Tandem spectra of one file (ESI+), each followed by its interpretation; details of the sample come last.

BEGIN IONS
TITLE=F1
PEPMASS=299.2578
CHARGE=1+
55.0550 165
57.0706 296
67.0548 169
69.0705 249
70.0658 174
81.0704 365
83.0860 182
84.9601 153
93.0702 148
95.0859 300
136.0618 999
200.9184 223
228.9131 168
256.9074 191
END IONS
By mass alone: 95.0859 C7H11+, 93.0702 C7H9+, 83.0860 C6H11+, 81.0704 C6H9+, 70.0658 C4H8N+, 69.0705 C5H9+, 67.0548 C5H7+, 57.0706 C4H9+, 55.0550 C4H7+. It comes off at 1.8 min.

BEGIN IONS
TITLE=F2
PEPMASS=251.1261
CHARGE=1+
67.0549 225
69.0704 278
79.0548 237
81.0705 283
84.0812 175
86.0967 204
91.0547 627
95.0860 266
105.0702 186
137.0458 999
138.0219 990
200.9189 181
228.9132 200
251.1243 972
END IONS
By mass alone: 95.0860 C7H11+, 86.0967 C5H12N+, 84.0812 C5H10N+, 81.0705 C6H9+, 79.0548 C6H7+, 69.0704 C5H9+, 67.0549 C5H7+. It comes off at 2.2 min.

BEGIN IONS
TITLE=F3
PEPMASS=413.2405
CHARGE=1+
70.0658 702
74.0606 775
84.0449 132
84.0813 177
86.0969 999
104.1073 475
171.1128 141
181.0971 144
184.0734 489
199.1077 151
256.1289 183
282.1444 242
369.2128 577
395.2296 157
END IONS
By mass alone: 104.1073 C5H14NO+, 86.0969 C5H12N+, 84.0813 C5H10N+, 84.0449 C4H6NO+, 74.0606 C3H8NO+, 70.0658 C4H8N+. It comes off at 2.3 min.

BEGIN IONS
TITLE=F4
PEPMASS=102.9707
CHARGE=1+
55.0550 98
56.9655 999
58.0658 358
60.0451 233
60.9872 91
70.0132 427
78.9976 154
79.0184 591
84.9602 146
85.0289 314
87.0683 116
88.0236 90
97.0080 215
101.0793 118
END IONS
Precursor loses H2O to 84.9602, CH2O2 to 56.9655. It comes off at 1.6 min.

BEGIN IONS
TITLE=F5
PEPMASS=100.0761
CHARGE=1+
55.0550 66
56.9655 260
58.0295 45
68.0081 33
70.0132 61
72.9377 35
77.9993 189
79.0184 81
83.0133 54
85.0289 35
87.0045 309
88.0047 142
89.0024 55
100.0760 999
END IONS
C5H10NO+; most likely C5H9NO as [M+H]+. No structure assigned. It comes off at 1.8 min.

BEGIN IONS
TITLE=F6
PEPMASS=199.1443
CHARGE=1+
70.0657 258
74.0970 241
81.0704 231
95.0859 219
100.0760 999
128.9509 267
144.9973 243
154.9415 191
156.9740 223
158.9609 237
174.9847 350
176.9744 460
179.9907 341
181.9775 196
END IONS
Tentative composition C10H19N2O2+. It comes off at 0.5 min.
Annotated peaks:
70.0657 C4H8N+
74.0970 C4H12N+
81.0704 C6H9+
95.0859 C7H11+
100.0760 C5H10NO+ loss of C5H9NO

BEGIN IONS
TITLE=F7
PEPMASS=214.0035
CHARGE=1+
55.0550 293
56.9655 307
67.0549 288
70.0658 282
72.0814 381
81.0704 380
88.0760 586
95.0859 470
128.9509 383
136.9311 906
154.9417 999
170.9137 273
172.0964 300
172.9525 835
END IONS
Likely iron adduct ion: FeC6H10N2O3+. A better scan would help confirm this. It comes off at 0.8 min.

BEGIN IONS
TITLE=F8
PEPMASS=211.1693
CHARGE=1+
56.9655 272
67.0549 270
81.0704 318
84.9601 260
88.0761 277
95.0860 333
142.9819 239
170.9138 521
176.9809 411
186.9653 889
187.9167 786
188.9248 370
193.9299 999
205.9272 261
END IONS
By mass alone: 95.0860 C7H11+, 81.0704 C6H9+, 67.0549 C5H7+. It comes off at 1.3 min.

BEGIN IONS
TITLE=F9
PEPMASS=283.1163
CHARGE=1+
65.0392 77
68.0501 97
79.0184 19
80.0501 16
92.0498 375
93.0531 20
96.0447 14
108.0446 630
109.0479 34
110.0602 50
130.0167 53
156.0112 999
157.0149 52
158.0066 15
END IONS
By mass alone: 108.0446 C6H6NO+, 92.0498 C6H6N+, 68.0501 C4H6N+, 65.0392 C5H5+. It comes off at 2.3 min.

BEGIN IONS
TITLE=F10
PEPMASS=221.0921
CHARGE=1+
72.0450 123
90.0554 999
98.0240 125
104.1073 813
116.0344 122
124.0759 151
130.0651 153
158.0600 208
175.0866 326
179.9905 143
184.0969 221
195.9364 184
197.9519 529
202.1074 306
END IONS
[M+H]+ of C11H12N2O3; best candidate, uncertain: Oxindolylalanine, NC(CC1C(=O)Nc2ccccc21)C(=O)O. A better scan would help confirm this. It comes off at 0.4 min.
Annotated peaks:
72.0450 C3H6NO+
90.0554 C3H8NO2+
98.0240 C4H4NO2+
116.0344 C4H6NO3+
124.0759 C7H10NO+ loss of C4H3NO2
130.0651 C9H8N+ loss of C2H5NO3
158.0600 C10H8NO+ loss of CH5NO2
175.0866 C10H11N2O+ loss of CH2O2
Ranked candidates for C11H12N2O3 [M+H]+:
Oxindolylalanine, NC(CC1C(=O)Nc2ccccc21)C(=O)O (51%)
2-(3-amino-2-oxo-3,4-dihydro-1H-quinolin-4-yl)acetic acid, NC1C(=O)Nc2ccccc2C1CC(=O)O (4%)
2-amino-3-(3-hydroxyindol-3-yl)propanoic acid, NC(CC1(O)C=Nc2ccccc21)C(=O)O (4%)
O=C(O)C1CC2(O)c3ccccc3NC2N1 (4%)
not listed (37%)

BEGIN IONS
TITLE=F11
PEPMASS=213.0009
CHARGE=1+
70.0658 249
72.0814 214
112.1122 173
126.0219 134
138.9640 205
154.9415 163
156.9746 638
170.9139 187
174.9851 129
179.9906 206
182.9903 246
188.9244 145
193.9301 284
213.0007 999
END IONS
Precursor loses CH2O to 182.9903. It comes off at 0.3 min.

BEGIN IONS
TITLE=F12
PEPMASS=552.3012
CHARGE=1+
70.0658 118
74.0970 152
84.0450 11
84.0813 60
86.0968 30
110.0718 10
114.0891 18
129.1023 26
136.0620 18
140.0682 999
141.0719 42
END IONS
By mass alone: 84.0813 C5H10N+, 74.0970 C4H12N+, 70.0658 C4H8N+. It comes off at 2.0 min.

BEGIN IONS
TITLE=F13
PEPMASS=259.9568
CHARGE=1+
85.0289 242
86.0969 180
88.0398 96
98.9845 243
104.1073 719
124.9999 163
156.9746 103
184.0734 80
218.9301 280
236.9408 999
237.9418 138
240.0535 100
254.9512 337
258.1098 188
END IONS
Unassigned. It comes off at 0.5 min.

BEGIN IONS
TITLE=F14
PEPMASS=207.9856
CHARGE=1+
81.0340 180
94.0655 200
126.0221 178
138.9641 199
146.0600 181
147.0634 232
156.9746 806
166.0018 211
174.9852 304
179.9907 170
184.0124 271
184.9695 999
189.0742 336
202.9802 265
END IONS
Likely inorganic or metal-containing ion. A better scan would help confirm this. It comes off at 0.6 min.

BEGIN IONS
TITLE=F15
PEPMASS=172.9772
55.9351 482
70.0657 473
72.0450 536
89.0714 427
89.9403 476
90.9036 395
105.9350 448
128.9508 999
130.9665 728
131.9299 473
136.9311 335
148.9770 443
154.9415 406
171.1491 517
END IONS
Likely inorganic or metal-containing ion. It comes off at 0.8 min.

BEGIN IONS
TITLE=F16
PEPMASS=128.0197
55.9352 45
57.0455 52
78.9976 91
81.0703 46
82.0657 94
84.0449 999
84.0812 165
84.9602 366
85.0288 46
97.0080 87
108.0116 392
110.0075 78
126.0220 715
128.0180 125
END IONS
By mass alone: 57.0455 C2H5N2+. It comes off at 0.7 min.

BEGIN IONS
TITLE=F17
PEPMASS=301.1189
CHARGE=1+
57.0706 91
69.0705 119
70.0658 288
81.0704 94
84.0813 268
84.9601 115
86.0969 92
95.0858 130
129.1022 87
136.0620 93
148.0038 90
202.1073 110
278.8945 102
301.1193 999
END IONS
By mass alone: 95.0858 C7H11+, 86.0969 C5H12N+, 84.0813 C5H10N+, 81.0704 C6H9+, 70.0658 C4H8N+, 69.0705 C5H9+, 57.0706 C4H9+. It comes off at 2.0 min.

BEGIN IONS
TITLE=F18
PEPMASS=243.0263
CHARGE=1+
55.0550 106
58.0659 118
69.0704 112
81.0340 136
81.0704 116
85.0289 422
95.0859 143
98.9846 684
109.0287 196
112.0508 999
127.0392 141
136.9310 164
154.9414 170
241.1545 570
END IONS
By mass alone: 112.0508 C4H6N3O+, 109.0287 C6H5O2+, 85.0289 C4H5O2+, 81.0340 C5H5O+, 55.0550 C4H7+. It comes off at 0.8 min.

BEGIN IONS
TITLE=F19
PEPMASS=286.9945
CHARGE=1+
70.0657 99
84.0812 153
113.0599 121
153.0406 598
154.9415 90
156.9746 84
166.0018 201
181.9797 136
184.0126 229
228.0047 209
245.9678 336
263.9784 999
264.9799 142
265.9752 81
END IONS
By mass alone: 84.0812 C5H10N+, 70.0657 C4H8N+. It comes off at 0.3 min.

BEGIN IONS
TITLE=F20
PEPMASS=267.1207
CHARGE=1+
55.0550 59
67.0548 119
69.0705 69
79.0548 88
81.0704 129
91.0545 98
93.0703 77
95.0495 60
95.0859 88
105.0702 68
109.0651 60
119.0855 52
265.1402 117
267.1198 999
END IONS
By mass alone: 109.0651 C7H9O+, 105.0702 C8H9+, 95.0859 C7H11+, 95.0495 C6H7O+, 93.0703 C7H9+, 91.0545 C7H7+, 81.0704 C6H9+, 79.0548 C6H7+, 69.0705 C5H9+, 67.0548 C5H7+, 55.0550 C4H7+. It comes off at 2.4 min.

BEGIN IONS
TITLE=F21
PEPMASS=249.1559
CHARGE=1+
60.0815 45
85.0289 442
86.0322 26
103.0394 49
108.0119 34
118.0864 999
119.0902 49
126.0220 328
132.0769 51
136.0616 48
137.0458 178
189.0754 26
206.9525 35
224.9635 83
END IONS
By mass alone: 118.0864 C5H12NO2+, 85.0289 C4H5O2+. It comes off at 0.6 min.

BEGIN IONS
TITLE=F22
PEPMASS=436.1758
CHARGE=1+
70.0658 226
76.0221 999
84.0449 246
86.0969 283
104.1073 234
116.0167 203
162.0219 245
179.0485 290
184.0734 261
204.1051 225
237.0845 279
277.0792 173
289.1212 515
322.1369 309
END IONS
Tentative composition C17H30N3O8S+. It comes off at 2.3 min.
Annotated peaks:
70.0658 C4H8N+
76.0221 C2H6NS+
84.0449 C4H6NO+
86.0969 C5H12N+
104.1073 C5H14NO+
116.0167 C4H6NOS+
162.0219 C5H8NO3S+
179.0485 C5H11N2O3S+
184.0734 C9H12O4+•
204.1051 C9H18NO2S+
277.0792 C10H15NO8+•
289.1212 C12H21N2O4S+
Ranked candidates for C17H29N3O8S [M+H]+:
CCCC(O)C(CC=O)SCC(NC(=O)CCC(N)C(=O)O)C(=O)NCC(=O)O (18%)
CCCCC(O)CC(=O)NC(CCC(=O)NC(CS)C(=O)NCC(=O)O)C(=O)O (in silico) (3%)
not listed (79%)

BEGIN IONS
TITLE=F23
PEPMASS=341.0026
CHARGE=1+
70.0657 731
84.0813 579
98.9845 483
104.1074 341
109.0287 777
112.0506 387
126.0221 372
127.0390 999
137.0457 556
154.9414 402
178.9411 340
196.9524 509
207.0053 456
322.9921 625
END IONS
By mass alone: 112.0506 C4H6N3O+, 109.0287 C6H5O2+, 104.1074 C5H14NO+, 84.0813 C5H10N+, 70.0657 C4H8N+. It comes off at 0.5 min.

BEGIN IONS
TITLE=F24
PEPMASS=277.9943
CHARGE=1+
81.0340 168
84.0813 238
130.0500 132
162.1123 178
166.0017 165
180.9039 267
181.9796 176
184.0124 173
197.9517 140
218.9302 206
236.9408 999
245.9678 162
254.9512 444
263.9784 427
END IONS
No confident match or formula. It comes off at 0.4 min.

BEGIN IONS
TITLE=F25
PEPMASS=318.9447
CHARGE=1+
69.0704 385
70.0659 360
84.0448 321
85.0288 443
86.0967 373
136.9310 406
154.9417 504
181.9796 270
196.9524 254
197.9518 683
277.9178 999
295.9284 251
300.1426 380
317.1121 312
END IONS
By mass alone: 86.0967 C5H12N+, 85.0288 C4H5O2+, 84.0448 C4H6NO+, 70.0659 C4H8N+, 69.0704 C5H9+. It comes off at 0.6 min.

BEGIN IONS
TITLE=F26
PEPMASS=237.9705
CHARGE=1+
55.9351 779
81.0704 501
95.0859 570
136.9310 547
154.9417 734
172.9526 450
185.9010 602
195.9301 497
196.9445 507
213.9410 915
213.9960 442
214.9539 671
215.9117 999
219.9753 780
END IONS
Likely inorganic or metal-containing ion. A better scan would help confirm this. It comes off at 0.7 min.

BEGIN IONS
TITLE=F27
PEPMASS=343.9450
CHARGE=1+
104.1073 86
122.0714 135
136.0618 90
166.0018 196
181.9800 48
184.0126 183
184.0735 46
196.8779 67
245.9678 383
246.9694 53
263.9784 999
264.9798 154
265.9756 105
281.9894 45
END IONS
By mass alone: 122.0714 C6H8N3+, 104.1073 C5H14NO+. It comes off at 0.3 min.

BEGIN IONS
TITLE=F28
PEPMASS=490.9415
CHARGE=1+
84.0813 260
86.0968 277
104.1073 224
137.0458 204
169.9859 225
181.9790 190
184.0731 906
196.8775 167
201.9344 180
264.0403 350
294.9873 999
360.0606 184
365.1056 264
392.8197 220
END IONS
By mass alone: 104.1073 C5H14NO+, 86.0968 C5H12N+, 84.0813 C5H10N+. It comes off at 0.4 min.

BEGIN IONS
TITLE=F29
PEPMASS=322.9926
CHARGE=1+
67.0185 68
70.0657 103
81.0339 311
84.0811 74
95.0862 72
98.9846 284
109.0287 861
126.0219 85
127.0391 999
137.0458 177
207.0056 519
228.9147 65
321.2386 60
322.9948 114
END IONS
By mass alone: 109.0287 C6H5O2+, 95.0862 C7H11+, 84.0811 C5H10N+, 81.0339 C5H5O+, 70.0657 C4H8N+, 67.0185 C4H3O+. It comes off at 1.9 min.

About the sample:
Sample origin: Mus musculus
MS platform: Q Exactive
This injection: material: heart slices; extract: methanol-water (1:1); method: C8 column, positive mode, Q Exactive; latitude and longitude as deposited: 35.19 N, 97.44 W
Title: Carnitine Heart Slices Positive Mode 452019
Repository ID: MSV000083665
